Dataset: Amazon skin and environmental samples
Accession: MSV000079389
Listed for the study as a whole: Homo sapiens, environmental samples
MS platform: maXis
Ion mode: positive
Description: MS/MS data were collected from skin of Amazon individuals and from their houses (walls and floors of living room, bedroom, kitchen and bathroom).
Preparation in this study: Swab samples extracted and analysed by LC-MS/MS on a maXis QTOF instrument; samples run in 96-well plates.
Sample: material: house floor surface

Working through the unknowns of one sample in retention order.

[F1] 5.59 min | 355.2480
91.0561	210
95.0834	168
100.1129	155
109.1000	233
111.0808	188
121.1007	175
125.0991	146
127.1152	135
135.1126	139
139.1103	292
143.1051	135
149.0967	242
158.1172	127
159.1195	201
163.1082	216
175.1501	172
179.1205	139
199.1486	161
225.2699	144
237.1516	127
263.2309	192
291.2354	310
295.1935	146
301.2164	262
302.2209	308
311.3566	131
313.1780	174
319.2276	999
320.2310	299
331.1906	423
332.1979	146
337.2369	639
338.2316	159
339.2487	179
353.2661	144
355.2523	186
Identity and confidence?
Ion formula C20H35O5+; adduct and structure open. Much of the strong signal is not assigned to this ion.

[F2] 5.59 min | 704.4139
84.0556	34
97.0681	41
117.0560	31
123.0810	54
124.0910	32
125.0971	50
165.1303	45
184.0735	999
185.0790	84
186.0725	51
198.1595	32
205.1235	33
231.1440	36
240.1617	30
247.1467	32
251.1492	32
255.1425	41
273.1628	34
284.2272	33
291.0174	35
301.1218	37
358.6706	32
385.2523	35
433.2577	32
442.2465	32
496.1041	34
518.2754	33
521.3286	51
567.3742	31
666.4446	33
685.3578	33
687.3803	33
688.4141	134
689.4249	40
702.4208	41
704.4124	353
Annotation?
Fragments with one fitting formula: 125.0971 C8H13O+, 123.0810 C8H11O+.

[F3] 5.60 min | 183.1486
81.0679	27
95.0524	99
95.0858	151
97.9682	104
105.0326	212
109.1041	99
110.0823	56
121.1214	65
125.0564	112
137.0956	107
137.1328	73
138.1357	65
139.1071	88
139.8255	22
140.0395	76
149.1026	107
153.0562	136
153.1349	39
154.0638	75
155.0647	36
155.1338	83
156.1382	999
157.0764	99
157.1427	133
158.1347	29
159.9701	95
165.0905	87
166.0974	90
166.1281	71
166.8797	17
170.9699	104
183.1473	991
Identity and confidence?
Mass differences fit HCN to 156.1382. Fragments with one fitting formula: 137.1328 C10H17+, 95.0858 C7H11+.

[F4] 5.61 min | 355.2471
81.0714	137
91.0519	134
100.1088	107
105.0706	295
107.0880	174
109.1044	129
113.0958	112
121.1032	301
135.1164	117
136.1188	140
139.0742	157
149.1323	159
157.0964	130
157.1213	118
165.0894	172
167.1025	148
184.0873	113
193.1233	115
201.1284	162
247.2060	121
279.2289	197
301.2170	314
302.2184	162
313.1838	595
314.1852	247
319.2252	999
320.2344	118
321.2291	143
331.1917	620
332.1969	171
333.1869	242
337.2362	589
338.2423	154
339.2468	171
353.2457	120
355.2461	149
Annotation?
Tentative composition C20H35O5+. Much of the strong signal is not assigned to this ion.

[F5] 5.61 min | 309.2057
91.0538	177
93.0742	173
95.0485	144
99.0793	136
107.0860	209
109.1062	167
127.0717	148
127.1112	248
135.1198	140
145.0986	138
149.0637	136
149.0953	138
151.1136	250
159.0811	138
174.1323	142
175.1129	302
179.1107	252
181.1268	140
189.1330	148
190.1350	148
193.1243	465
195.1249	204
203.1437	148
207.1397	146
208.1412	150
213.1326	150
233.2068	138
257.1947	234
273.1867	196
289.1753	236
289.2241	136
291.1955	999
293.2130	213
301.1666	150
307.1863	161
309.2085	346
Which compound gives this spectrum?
Tentative composition C18H29O4+. Much of the strong signal is not assigned to this ion.

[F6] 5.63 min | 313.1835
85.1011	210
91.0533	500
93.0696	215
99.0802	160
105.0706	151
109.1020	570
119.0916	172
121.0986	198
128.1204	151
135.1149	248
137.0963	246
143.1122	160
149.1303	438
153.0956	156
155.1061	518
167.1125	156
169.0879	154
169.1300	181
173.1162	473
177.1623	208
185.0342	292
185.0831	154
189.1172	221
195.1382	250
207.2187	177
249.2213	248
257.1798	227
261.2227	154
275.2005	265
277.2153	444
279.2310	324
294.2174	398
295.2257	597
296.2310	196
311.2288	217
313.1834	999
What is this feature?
Fragments with one fitting formula: 109.1020 C8H13+, 105.0706 C8H9+, 93.0696 C7H9+, 85.1011 C6H13+.

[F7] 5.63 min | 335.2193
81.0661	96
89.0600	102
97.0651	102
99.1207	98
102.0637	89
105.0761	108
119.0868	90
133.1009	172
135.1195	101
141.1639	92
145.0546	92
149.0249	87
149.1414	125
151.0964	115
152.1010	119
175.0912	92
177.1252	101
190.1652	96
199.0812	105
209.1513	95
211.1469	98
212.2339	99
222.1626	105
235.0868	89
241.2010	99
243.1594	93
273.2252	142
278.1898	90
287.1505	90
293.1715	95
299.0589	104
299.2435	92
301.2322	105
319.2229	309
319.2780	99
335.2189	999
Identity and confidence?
Tentative composition C18H32NaO4+.

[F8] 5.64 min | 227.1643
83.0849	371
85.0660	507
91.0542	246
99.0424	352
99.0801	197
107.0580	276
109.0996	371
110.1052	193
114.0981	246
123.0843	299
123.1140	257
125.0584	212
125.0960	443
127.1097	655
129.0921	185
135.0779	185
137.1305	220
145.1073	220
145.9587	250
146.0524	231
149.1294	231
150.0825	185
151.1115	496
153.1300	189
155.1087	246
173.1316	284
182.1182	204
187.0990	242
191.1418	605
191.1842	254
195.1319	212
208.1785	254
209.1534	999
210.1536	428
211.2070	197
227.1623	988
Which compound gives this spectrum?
Mass differences fit H2O to 209.1534, 2 H2O to 191.1418, 3 H2O to 173.1316. Fragments with one fitting formula: 83.0849 C6H11+.

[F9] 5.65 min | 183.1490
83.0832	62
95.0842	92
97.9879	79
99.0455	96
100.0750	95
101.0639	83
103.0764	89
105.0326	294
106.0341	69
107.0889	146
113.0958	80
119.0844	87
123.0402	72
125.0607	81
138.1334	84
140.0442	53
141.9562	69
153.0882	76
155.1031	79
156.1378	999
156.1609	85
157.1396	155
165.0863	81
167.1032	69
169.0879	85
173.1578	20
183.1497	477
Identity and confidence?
Likely formula C10H18N2O ([M+H]+, ion C10H19N2O+).
Fragment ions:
- 100.0750 C5H10NO+
- 113.0958 C7H13O+
- 156.1378 C9H18NO+
- 183.1497 C10H19N2O+ precursor

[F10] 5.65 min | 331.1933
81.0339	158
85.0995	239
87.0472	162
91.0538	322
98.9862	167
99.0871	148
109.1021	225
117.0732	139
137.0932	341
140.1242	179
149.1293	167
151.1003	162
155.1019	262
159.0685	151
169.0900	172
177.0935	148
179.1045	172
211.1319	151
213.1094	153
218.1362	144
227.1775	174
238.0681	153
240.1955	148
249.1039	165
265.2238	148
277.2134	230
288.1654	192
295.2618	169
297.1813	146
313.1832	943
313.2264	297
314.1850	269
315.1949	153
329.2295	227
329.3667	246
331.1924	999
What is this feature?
Mass differences fit H2O to 313.1832. Fragments with one fitting formula: 109.1021 C8H13+, 91.0538 C7H7+, 81.0339 C5H5O+. Possible markers: 91.0538 (benzyl or tropylium).

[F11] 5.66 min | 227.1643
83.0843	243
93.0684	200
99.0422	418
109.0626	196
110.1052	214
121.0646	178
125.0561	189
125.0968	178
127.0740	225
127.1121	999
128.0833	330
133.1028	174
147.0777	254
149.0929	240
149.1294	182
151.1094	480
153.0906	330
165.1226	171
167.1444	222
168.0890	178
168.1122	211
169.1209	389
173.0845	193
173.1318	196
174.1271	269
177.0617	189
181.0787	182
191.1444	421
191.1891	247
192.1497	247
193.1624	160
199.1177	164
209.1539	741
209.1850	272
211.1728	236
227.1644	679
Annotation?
Ion formula C13H23O3+; adduct and structure open.

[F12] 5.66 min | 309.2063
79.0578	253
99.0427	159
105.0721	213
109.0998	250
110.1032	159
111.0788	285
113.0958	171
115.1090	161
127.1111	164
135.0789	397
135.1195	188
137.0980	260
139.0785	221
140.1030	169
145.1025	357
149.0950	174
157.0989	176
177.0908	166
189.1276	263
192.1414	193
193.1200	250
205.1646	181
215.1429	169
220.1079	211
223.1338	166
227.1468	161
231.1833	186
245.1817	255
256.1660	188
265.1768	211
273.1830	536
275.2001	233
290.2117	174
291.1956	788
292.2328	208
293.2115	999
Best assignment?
Ion formula C18H29O4+; adduct and structure open. This scan alone may not settle the call.

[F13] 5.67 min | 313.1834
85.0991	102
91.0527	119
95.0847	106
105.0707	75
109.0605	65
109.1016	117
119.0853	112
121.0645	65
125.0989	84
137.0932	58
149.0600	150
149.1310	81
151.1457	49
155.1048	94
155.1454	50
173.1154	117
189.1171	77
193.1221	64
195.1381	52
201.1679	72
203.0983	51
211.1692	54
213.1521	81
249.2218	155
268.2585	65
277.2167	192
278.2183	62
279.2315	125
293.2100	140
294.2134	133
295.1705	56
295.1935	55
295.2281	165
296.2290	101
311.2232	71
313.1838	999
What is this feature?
Fragments with one fitting formula: 119.0853 C9H11+, 109.1016 C8H13+, 105.0707 C8H9+.

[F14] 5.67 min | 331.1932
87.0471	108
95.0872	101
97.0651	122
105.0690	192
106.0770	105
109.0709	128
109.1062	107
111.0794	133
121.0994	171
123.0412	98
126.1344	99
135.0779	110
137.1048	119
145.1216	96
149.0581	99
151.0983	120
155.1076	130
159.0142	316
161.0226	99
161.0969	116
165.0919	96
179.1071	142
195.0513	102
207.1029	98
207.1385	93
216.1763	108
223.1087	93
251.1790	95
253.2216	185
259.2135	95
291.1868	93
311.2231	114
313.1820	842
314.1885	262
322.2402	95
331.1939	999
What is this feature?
Mass differences fit H2O to 313.1820. Fragments with one fitting formula: 165.0919 C10H13O2+, 155.1076 C9H15O2+, 97.0651 C6H9O+.

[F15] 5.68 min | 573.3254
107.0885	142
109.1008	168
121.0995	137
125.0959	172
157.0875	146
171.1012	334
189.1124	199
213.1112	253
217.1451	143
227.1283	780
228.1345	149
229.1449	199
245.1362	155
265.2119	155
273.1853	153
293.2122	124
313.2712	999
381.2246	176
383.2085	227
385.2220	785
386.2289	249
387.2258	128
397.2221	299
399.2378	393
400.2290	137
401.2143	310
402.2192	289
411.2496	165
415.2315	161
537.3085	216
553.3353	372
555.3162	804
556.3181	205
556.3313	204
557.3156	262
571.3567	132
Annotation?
Candidate ion formulas, none certain: C34H42FN4O3+, score 0.09. Mass differences fit H2O to 555.3162. Fragments with one fitting formula: 109.1008 C8H13+.

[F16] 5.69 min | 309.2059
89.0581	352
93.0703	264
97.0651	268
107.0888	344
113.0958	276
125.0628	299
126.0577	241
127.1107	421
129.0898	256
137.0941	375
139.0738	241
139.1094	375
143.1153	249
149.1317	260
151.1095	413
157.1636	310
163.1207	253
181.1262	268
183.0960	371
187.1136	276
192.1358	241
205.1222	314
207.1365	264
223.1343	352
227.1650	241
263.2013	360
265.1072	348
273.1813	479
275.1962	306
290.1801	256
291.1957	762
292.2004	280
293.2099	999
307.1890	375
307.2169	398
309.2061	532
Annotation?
Ion formula C18H29O4+; adduct and structure open. Much of the strong signal is not assigned to this ion.
